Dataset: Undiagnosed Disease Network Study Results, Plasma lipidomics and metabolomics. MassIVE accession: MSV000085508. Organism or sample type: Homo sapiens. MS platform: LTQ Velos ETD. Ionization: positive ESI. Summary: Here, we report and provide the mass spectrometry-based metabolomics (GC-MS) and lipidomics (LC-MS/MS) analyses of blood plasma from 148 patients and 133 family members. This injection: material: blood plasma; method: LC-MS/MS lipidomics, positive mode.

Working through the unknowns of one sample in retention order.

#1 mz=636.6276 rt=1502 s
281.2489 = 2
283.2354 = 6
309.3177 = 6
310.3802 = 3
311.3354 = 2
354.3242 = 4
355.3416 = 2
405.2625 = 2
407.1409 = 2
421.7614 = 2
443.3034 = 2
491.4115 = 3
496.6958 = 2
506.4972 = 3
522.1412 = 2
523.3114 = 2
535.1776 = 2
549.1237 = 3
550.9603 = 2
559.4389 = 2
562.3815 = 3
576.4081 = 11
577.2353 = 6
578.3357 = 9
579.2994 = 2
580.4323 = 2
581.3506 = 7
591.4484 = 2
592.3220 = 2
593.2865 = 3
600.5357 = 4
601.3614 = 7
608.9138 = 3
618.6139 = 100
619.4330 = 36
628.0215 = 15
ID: Best ion formula, uncertain: C41H82NO3+.

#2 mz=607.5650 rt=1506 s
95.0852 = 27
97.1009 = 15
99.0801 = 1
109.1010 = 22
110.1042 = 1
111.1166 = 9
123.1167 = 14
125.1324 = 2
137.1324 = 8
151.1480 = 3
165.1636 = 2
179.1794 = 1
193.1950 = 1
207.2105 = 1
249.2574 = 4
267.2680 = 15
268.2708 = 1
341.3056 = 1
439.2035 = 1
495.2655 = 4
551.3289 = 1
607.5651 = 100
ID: Ion formula C39H75O4+; adduct and structure open.
Annotated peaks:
95.0852 C7H11+
97.1009 C7H13+
109.1010 C8H13+
111.1166 C8H15+
123.1167 C9H15+
125.1324 C9H17+
137.1324 C10H17+
151.1480 C11H19+
165.1636 C12H21+
179.1794 C13H23+
193.1950 C14H25+
249.2574 C18H33+
267.2680 C18H35O+
607.5651 C39H75O4+ precursor

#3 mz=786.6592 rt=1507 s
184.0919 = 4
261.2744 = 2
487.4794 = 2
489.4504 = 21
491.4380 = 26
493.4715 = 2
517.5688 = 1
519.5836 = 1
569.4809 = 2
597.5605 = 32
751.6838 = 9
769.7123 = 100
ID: Best ion formula, uncertain: C49H88NO6+. Much of the strong signal is not assigned to this ion.

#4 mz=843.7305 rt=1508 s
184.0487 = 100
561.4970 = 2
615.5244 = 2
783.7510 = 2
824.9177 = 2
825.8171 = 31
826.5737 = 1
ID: Probably SM 44:1;O2, C49H99N2O6P, as [M+H]+. This scan alone may not settle the call.

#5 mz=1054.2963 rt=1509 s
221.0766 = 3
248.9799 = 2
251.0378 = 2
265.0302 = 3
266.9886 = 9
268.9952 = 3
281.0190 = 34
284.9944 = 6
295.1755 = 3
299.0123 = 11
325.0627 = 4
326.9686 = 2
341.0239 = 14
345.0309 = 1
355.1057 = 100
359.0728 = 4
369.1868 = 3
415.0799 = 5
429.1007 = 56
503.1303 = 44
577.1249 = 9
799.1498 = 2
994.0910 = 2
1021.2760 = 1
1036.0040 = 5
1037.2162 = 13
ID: Reads as siloxane background ion. This scan alone may not settle the call.

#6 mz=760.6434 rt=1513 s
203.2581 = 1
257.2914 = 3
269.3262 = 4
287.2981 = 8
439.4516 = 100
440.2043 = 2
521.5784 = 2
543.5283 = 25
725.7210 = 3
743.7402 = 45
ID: Best ion formula, uncertain: C47H86NO6+.
Annotated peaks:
439.4516 C29H59O2+

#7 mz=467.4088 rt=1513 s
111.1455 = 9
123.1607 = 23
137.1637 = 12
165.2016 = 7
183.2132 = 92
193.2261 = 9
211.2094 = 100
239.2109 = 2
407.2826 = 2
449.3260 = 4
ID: Best ion formula, uncertain: C29H55O4+. May be an in-source fragment.

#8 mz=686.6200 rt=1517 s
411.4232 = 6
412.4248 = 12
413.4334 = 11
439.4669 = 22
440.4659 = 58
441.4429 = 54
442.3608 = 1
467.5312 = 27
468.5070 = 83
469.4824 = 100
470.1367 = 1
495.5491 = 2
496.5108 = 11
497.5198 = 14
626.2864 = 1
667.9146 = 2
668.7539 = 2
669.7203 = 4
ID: Best ion formula, uncertain: C41H82NO6+. The selected precursor is its M+2 isotope peak.

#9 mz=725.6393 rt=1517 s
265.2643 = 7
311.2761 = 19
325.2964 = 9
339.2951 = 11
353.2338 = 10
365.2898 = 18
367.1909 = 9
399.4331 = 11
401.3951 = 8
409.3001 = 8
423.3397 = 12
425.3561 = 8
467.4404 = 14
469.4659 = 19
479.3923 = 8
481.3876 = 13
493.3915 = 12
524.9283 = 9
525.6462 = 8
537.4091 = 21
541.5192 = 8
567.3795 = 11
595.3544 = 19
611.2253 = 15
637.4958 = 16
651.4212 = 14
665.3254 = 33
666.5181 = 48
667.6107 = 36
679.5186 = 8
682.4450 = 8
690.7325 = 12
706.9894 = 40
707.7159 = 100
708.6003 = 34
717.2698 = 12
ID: Best ion formula, uncertain: C43H85N2O6+. This ion alone may not settle the call.

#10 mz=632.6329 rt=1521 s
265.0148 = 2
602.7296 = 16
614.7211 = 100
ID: Best ion formula, uncertain: C42H82NO2+. This scan alone may not settle the call. Much of the strong signal is not assigned to this ion.

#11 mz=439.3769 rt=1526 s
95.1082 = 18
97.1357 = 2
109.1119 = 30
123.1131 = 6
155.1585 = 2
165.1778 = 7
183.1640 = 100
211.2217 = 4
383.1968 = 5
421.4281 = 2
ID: Best ion formula, uncertain: C27H51O4+. This scan alone may not settle the call.

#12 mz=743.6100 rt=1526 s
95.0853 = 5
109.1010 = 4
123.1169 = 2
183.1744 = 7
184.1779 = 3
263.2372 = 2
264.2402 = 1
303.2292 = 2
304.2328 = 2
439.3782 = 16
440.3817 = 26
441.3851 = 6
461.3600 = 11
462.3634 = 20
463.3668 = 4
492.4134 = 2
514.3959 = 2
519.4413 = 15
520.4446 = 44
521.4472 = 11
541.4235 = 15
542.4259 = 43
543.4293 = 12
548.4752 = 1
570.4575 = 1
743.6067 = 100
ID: Low-mass fragments fit 109.1010 C8H13+, 95.0853 C7H11+.

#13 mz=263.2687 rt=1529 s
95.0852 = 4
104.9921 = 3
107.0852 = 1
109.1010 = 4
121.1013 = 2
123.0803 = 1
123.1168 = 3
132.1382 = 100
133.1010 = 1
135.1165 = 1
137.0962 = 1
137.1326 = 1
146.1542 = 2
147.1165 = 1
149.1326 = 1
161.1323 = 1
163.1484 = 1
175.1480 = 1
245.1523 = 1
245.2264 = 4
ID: Best ion formula, uncertain: C14H35N2O2+.
Annotated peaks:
109.1010 C8H13+
132.1382 C7H18NO+

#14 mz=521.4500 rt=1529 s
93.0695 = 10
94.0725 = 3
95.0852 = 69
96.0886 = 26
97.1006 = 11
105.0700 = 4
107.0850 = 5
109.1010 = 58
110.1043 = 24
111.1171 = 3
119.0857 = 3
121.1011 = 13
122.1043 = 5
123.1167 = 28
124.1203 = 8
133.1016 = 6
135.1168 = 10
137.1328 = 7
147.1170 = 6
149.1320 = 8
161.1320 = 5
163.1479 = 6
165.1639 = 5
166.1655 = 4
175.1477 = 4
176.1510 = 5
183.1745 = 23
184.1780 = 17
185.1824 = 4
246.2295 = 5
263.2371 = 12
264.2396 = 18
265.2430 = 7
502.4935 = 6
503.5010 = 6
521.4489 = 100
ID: Low-mass fragments fit 165.1639 C12H21+, 163.1479 C12H19+, 161.1320 C12H17+, 149.1320 C11H17+, 147.1170 C11H15+, 137.1328 C10H17+, 135.1168 C10H15+, 133.1016 C10H13+, 123.1167 C9H15+, 121.1011 C9H13+, 111.1171 C8H15+, 109.1010 C8H13+, 107.0850 C8H11+, 105.0700 C8H9+, 97.1006 C7H13+, 95.0852 C7H11+, 93.0695 C7H9+.

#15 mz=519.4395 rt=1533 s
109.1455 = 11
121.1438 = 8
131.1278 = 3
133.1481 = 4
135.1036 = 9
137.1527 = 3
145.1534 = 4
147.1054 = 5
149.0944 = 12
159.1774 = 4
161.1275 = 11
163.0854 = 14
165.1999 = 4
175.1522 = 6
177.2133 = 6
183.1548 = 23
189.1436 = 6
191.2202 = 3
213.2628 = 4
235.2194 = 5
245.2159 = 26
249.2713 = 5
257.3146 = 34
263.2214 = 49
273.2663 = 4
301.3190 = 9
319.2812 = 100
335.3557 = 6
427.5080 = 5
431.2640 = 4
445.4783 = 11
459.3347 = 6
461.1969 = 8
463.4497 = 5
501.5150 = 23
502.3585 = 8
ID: Ion formula C33H59O4+; adduct and structure open. This scan alone may not settle the call.

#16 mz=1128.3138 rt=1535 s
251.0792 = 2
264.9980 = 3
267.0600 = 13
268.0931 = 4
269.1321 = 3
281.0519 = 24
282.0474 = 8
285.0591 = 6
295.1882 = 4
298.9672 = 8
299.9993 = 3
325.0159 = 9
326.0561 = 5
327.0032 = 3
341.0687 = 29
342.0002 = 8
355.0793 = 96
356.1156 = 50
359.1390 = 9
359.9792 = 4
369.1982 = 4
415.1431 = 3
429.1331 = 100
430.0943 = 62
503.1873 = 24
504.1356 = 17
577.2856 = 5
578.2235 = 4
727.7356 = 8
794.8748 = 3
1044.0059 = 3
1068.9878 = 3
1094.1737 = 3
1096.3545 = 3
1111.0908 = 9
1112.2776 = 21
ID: Reads as siloxane background ion. This scan alone may not settle the call.
